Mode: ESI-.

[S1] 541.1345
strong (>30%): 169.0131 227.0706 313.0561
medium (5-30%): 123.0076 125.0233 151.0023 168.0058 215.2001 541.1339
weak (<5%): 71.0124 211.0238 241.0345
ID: Ion formula C27H25O12-; adduct and structure open.

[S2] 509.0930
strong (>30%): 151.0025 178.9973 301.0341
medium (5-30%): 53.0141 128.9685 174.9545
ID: Ion formula C22H21O14-; adduct and structure open.

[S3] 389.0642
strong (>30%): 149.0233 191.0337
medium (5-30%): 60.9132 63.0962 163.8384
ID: Ion formula C16H18ClO9-; adduct and structure open. This ion alone may not settle the call.

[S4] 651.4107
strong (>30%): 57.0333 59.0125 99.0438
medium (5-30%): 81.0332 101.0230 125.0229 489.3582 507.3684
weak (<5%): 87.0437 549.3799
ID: Likely formula C36H60O10 ([M-H]-, ion C36H59O10-).

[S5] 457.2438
strong (>30%): 411.2398 [C22H35O7- loss of CH2O2]
medium (5-30%): 146.9599 293.9556 304.2890
ID: Tentative composition C23H37O9-. Estimated probability 0.53.

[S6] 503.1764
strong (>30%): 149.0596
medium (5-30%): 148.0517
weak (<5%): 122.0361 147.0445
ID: Likely formula C21H30O11 ([M+HCOO]-, ion C22H31O13-).

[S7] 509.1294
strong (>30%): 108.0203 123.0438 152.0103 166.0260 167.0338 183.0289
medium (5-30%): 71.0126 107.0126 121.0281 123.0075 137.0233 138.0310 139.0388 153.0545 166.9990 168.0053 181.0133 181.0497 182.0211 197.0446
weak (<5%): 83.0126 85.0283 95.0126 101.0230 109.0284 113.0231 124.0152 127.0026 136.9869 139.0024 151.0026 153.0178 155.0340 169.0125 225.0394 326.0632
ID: Ion formula C23H25O13-; adduct and structure open.

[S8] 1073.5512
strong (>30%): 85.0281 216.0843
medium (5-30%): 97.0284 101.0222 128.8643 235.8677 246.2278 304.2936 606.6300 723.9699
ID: Tentative composition C53H85O22-. Some main peaks are unassigned, so the spectrum may be mixed.

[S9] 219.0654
strong (>30%): 204.0420 [C11H8O4-•]
medium (5-30%): 174.0313 175.0390 187.0392 [C11H7O3- loss of CH4O] 201.0549 [C12H9O3- loss of H2O] 203.0342 [C11H7O4- loss of CH4] 219.0656 [C12H11O4- (precursor)]
weak (<5%): 171.0443 189.0548 202.0265
ID: Likely formula C12H12O4 ([M-H]-, ion C12H11O4-). Estimated probability 0.86.

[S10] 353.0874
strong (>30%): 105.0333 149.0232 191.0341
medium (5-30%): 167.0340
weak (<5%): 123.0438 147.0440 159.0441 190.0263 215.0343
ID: Likely formula C16H18O9 ([M-H]-, ion C16H17O9-).

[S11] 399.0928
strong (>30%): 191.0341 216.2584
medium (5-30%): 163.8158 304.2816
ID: Tentative composition C17H19O11-. Some main peaks are unassigned, so the spectrum may be mixed.

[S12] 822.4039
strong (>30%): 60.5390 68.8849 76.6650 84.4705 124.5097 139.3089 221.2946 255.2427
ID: Ion formula C41H56N7O11-; adduct and structure open. This ion alone may not settle the call. Some main peaks are unassigned, so the spectrum may be mixed.

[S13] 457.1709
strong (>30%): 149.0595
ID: Ion formula C21H29O11-; adduct and structure open. This scan alone may not settle the call.

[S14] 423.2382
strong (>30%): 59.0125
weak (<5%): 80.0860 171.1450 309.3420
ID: Ion formula C23H35O7-; adduct and structure open.

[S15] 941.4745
strong (>30%): 779.4220 [C41H63O14-] 941.4749 [C47H73O19- (precursor)]
medium (5-30%): 585.3795 [C35H53O7-] 629.3690 [C36H53O9-] 717.4217 [C40H61O11-] 735.4326 [C40H63O12-] 761.4121 [C41H61O13-]
weak (<5%): 157.0131 471.3476 539.3741 [C34H51O5-] 567.3682 611.3599 791.4223 [C42H63O14-] 821.4321 [C43H65O15-]
ID: Tentatively CC1CCC2(C(=O)OC3OC(CO)C(O)C(O)C3O)CCC3(C)C(=CCC4C5(C)CCC(OC6OC(C(=O)O)C(O)C(O)C6OC6OCC(O)C(O)C6O)C(C)(C)C5CCC43C)C2C1(C)O or a related isomer (C47H74O19, [M-H]-). Estimated probability 0.50.

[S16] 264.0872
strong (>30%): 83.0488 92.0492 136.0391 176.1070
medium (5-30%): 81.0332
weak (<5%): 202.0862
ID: Ion formula C13H14NO5-; adduct and structure open.
